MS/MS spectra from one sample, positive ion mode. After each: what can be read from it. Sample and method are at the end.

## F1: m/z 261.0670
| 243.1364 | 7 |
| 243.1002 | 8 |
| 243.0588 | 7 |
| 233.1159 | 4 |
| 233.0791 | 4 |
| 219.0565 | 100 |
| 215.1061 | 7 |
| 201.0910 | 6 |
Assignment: Likely metal adduct ion. (p = 0.59). It comes off at 283 s.

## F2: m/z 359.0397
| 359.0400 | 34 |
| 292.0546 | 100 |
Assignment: Ion formula probably C18H15O4S2+. (p = 0.74). It comes off at 280 s.
Peak formulas, by exact mass: 359.0400 precursor | 292.0546 C18H12O2S+•
Structure candidates for C18H14O4S2 [M+H]+, most likely first: 3,4-bis(ethenyl)anthracene-1,2-disulfinic acid, C=Cc1c(S(=O)O)c(S(=O)O)c2cc3ccccc3cc2c1C=C 43% | something else 57%

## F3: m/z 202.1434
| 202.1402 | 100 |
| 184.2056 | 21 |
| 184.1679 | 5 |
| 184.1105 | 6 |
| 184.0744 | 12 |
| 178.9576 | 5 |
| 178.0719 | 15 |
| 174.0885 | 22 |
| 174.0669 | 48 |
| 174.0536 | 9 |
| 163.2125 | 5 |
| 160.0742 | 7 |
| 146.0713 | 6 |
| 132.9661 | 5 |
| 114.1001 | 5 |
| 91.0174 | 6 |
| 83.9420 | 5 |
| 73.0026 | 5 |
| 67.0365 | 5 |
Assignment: Ion formula probably C10H20NO3+. Another ion of the same compound would help confirm this. It comes off at 255 s.

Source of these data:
Source given for the study: environmental samples
Acquired on: LTQ Orbitrap Elite
Material: sea spray aerosol on filter
Data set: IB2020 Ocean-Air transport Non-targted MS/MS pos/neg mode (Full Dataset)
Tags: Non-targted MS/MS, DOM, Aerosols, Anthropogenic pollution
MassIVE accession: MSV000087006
